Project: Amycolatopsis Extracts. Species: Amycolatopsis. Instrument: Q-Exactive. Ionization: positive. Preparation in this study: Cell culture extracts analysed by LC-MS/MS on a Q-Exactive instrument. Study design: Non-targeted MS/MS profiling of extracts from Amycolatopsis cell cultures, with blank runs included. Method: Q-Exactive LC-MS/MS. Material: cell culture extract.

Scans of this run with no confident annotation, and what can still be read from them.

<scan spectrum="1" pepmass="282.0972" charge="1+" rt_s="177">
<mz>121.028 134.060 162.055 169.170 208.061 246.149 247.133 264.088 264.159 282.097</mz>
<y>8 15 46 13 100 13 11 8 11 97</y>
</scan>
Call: C13H16NO6+; most likely C13H15NO6 as [M+H]+. No structure assigned. Confidence 0.76.
Structure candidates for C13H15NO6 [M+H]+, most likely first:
- CCOC(=O)CN1CC23C=CC(O2)C(C(=O)O)C3C1=O (0.20)
- CCOC(=O)C1(O)C(O)=Nc2cc(OC)cc(OC)c21 (0.07)
- none of these (0.73)
Assigned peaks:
- 121.028 C7H5O2+
- 134.060 C8H8NO+
- 162.055 C9H8NO2+
- 208.061 C10H10NO4+ (loss of C3H6O2)
- 264.088 C13H14NO5+ (loss of H2O)
- 282.097 precursor

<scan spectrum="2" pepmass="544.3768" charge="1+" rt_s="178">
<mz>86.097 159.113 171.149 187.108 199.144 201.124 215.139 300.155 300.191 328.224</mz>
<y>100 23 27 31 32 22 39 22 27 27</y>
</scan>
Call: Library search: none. Formula: undetermined. Fragments with one fitting formula: 171.149 C9H19N2O+, 159.113 C7H15N2O2+, 86.097 C5H12N+.

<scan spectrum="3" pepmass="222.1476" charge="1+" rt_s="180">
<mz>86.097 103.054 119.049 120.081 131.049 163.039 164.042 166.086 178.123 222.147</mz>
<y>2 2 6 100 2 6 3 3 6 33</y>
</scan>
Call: Best ion formula, uncertain: C13H20NO2+. The call may need more than this one scan. Confidence 0.66.
Assigned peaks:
- 119.049 C8H7O+
- 120.081 C8H10N+
- 178.123 C11H16NO+ (loss of C2H4O)
- 222.147 precursor
